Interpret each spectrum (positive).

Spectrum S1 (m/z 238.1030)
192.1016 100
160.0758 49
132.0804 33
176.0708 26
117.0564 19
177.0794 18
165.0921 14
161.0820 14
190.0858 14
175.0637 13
Formula candidates: C12H16NO4+ (score 0.29, explains 88%). RT 1.7 min.

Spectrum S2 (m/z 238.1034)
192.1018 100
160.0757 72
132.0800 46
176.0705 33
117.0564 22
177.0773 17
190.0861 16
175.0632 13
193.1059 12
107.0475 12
Best ion formula, uncertain: C10H17NNaO4+. This ion alone may not settle the call. RT 1.7 min.

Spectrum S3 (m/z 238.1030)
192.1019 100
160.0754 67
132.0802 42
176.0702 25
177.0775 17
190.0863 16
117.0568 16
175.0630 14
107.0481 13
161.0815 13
Formula candidates: C12H16NO4+ (score 0.34, explains 97%). RT 1.8 min.

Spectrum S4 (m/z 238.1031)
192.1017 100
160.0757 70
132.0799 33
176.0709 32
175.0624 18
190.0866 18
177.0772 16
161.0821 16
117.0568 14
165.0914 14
Best ion formula, uncertain: C10H17NNaO4+. This ion alone may not settle the call. RT 1.8 min.

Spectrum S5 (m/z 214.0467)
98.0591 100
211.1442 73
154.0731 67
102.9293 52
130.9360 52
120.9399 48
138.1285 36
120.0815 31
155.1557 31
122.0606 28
Not annotated. RT 1.8 min.

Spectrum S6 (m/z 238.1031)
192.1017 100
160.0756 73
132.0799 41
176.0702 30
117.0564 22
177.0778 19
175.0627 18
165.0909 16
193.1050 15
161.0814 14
Best ion formula, uncertain: C10H17NNaO4+. This ion alone may not settle the call. RT 1.8 min.

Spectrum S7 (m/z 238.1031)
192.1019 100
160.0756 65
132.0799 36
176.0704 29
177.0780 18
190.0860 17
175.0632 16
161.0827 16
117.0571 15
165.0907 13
Formula candidates: C12H16NO4+ (score 0.33, explains 96%). RT 1.9 min.

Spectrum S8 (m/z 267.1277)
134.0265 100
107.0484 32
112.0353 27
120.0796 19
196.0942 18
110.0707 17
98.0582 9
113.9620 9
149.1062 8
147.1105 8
Low-mass fragments fit 147.1105 C6H15N2O2+. RT 3.6 min.

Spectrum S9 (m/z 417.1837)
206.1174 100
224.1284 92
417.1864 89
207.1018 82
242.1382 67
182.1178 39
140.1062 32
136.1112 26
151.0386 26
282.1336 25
Best ion formula, uncertain: C18H29N2O9+. (p = 0.78). RT 3.6 min.
Peak formulas, by exact mass: m/z 417.1864 C18H29N2O9+ (precursor) | m/z 282.1336 C14H20NO5+ | m/z 242.1382 C12H20NO4+ | m/z 224.1284 C12H18NO3+ | m/z 207.1018 C12H15O3+ | m/z 206.1174 C12H16NO2+ | m/z 182.1178 C10H16NO2+ | m/z 151.0386 C8H7O3+ | m/z 140.1062 C8H14NO+ | m/z 136.1112 C9H14N+

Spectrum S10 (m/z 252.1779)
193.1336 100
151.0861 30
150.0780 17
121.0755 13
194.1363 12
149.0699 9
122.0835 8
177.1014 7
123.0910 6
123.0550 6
Best ion formula, uncertain: C12H22N5O+. A better scan would help confirm this. (p = 0.71). RT 3.6 min.
Peak formulas, by exact mass: m/z 193.1336 C11H17N2O+ (loss of CH5N3) | m/z 177.1014 C10H13N2O+ (loss of C2H9N3) | m/z 151.0861 C8H11N2O+ | m/z 149.0699 C8H9N2O+ | m/z 123.0910 C7H11N2+ | m/z 123.0550 C6H7N2O+ | m/z 121.0755 C7H9N2+
Ranked candidates for C12H21N5O [M+H]+: CC(C)C1C(=O)C(CCCNC(=N)N)=NC=C1N 13% | CCC(C)c1ncc(CCCNC(=N)N)[nH]c1=O (in silico) 5% | Arglecin, CC(C)Cc1ncc(CCCNC(=N)N)[nH]c1=O 4% | other 78%

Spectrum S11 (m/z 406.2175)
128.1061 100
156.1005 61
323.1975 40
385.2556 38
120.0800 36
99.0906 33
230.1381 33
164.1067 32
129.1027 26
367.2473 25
Low-mass fragments fit 99.0906 C5H11N2+. RT 3.7 min.

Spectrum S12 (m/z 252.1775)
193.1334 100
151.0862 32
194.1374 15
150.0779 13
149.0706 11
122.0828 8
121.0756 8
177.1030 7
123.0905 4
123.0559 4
C12H22N5O+; most likely C12H21N5O as [M+H]+. No structure assigned. A better scan would help confirm this. (p = 0.83). RT 3.7 min.
Peak formulas, by exact mass: m/z 193.1334 C11H17N2O+ (loss of CH5N3) | m/z 177.1030 C10H13N2O+ (loss of C2H9N3) | m/z 151.0862 C8H11N2O+ | m/z 149.0706 C8H9N2O+ | m/z 123.0905 C7H11N2+ | m/z 121.0756 C7H9N2+
Ranked candidates for C12H21N5O [M+H]+: CC(C)C1C(=O)C(CCCNC(=N)N)=NC=C1N 17% | CCC(C)c1ncc(CCCNC(=N)N)[nH]c1=O (in silico) 7% | Arglecin, CC(C)Cc1ncc(CCCNC(=N)N)[nH]c1=O 5% | other 71%

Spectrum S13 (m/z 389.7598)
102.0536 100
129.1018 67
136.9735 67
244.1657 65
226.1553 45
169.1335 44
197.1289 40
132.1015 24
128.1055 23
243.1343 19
Low-mass fragments fit 102.0536 C4H8NO2+. RT 3.7 min.

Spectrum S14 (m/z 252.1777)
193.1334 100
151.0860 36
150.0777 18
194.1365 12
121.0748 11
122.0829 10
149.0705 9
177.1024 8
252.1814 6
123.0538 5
C12H22N5O+; most likely C12H21N5O as [M+H]+. No structure assigned. A better scan would help confirm this. (p = 0.79). RT 3.7 min.
Peak formulas, by exact mass: m/z 252.1814 C12H22N5O+ (precursor) | m/z 193.1334 C11H17N2O+ (loss of CH5N3) | m/z 177.1024 C10H13N2O+ (loss of C2H9N3) | m/z 151.0860 C8H11N2O+ | m/z 150.0777 C6H8N5+ | m/z 149.0705 C8H9N2O+ | m/z 123.0538 C6H7N2O+ | m/z 121.0748 C7H9N2+
Ranked candidates for C12H21N5O [M+H]+: CC(C)C1C(=O)C(CCCNC(=N)N)=NC=C1N 15% | CCC(C)c1ncc(CCCNC(=N)N)[nH]c1=O (in silico) 6% | Arglecin, CC(C)Cc1ncc(CCCNC(=N)N)[nH]c1=O 5% | other 74%

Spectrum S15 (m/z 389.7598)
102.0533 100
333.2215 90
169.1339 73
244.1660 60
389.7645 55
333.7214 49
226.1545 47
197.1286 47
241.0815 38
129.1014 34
Low-mass fragments fit 102.0533 C4H8NO2+. RT 3.7 min.

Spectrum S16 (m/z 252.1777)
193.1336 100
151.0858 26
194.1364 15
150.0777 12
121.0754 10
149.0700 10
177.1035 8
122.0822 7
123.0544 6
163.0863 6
C12H22N5O+; most likely C12H21N5O as [M+H]+. No structure assigned. A better scan would help confirm this. (p = 0.84). RT 3.8 min.
Peak formulas, by exact mass: m/z 193.1336 C11H17N2O+ (loss of CH5N3) | m/z 163.0863 C9H11N2O+ (loss of C3H11N3) | m/z 151.0858 C8H11N2O+ | m/z 149.0700 C8H9N2O+ | m/z 123.0544 C6H7N2O+ | m/z 121.0754 C7H9N2+
Ranked candidates for C12H21N5O [M+H]+: CC(C)C1C(=O)C(CCCNC(=N)N)=NC=C1N 17% | CCC(C)c1ncc(CCCNC(=N)N)[nH]c1=O (in silico) 7% | Arglecin, CC(C)Cc1ncc(CCCNC(=N)N)[nH]c1=O 5% | other 71%

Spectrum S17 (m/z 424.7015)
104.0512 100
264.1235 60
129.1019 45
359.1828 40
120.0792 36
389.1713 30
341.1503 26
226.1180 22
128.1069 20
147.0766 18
Unknown. RT 3.8 min.

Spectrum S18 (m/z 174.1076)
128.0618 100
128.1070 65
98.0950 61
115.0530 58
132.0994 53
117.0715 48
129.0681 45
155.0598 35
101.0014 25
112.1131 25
Low-mass fragments fit 112.1131 C7H14N+. RT 3.9 min.

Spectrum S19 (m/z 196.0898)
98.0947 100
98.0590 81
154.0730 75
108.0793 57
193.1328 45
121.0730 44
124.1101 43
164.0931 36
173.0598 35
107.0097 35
No confident match or formula. RT 3.9 min.

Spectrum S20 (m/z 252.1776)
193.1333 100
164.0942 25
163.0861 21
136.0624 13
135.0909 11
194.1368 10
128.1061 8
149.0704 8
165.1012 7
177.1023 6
C12H22N5O+; most likely C12H21N5O as [M+H]+. No structure assigned. A better scan would help confirm this. (p = 0.86). RT 3.9 min.
Peak formulas, by exact mass: m/z 193.1333 C11H17N2O+ (loss of CH5N3) | m/z 177.1023 C10H13N2O+ (loss of C2H9N3) | m/z 165.1012 C9H13N2O+ (loss of C3H9N3) | m/z 163.0861 C9H11N2O+ (loss of C3H11N3) | m/z 149.0704 C8H9N2O+ | m/z 135.0909 C8H11N2+ | m/z 128.1061 C7H14NO+
Ranked candidates for C12H21N5O [M+H]+: CC(C)C1C(=O)C(CCCNC(=N)N)=NC=C1N 17% | CCC(C)c1ncc(CCCNC(=N)N)[nH]c1=O (in silico) 7% | Arglecin, CC(C)Cc1ncc(CCCNC(=N)N)[nH]c1=O 5% | other 71%

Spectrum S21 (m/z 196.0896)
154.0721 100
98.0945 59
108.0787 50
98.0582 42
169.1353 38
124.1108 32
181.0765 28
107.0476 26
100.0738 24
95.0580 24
Not annotated. RT 3.9 min.

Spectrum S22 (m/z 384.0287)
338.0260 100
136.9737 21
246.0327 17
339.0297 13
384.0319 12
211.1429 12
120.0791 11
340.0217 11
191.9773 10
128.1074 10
C14H14N3O6S2+; most likely C14H13N3O6S2 as [M+H]+. No structure assigned. A better scan would help confirm this. (p = 0.89). RT 3.9 min.
Peak formulas, by exact mass: m/z 384.0319 C14H14N3O6S2+ (precursor) | m/z 338.0260 C13H12N3O4S2+ (loss of CH2O2) | m/z 191.9773 C5H6NO3S2+ | m/z 120.0791 C8H10N+

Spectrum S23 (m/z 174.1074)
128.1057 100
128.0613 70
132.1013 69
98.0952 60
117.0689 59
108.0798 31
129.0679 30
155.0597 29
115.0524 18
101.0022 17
No annotation. RT 4.0 min.

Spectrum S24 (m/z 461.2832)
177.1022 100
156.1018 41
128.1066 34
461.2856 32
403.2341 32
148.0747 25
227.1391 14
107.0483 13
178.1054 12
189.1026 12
Formula candidates: C22H41N2O8+ (score 0.09, explains 97%). RT 4.1 min.

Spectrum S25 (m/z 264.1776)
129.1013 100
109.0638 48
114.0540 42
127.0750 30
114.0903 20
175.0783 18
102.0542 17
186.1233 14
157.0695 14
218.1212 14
Low-mass fragments fit 102.0542 C4H8NO2+. RT 4.1 min.

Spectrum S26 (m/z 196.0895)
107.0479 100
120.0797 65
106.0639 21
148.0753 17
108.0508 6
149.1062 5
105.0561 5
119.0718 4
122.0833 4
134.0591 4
Formula candidates: C9H14N3S+ (score 0.18, explains 70%). RT 4.1 min.

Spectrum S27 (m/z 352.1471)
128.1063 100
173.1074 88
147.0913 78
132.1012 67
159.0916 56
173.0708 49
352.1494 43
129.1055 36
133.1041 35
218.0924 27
[M+H]+ of C16H21N3O6; best candidate, uncertain: Cc1cc2nc(C(N)=O)c(=O)n(CC(O)C(O)C(O)CO)c2cc1C. (p = 0.56). RT 4.2 min.
Peak formulas, by exact mass: m/z 352.1494 C16H22N3O6+ (precursor) | m/z 218.0924 C11H12N3O2+ | m/z 173.1074 C11H13N2+ | m/z 173.0708 C10H9N2O+ | m/z 159.0916 C10H11N2+ | m/z 147.0913 C9H11N2+ | m/z 132.1012 C6H14NO2+ | m/z 128.1063 C7H14NO+
Ranked candidates for C16H21N3O6 [M+H]+: Cc1cc2nc(C(N)=O)c(=O)n(CC(O)C(O)C(O)CO)c2cc1C 56% | Cc1ccc2nc(C(N)=O)c(=O)n(CC(O)C(O)C(O)CO)c2c1C 8% | other 36%

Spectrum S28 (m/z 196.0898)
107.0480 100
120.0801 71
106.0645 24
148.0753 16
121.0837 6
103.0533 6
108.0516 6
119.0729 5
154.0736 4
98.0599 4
Formula candidates: C9H14N3S+ (score 0.11, explains 57%). RT 4.3 min.

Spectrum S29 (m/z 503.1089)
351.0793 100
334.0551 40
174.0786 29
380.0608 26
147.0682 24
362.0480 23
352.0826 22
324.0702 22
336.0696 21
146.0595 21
Reads as metal adduct ion. (p = 0.60). RT 4.3 min.

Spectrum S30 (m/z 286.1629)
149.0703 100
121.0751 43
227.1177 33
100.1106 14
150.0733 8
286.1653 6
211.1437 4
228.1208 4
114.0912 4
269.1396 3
C15H20N5O+; most likely C15H19N5O as [M+H]+. No structure assigned. (p = 0.79). RT 4.4 min.
Peak formulas, by exact mass: m/z 286.1653 C15H20N5O+ (precursor) | m/z 227.1177 C14H15N2O+ (loss of CH5N3) | m/z 149.0703 C8H9N2O+ | m/z 121.0751 C7H9N2+ | m/z 100.1106 C6H14N+

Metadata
Source: Photorhabdus or Xenorhabdus
Instrument: impact
Preparation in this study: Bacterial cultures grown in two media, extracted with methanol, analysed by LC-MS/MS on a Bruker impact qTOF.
Method: Bruker impact qTOF LC-MS/MS
Material: bacterial culture extract
Extract: methanol
Dataset: PhotoXeno Thai screen
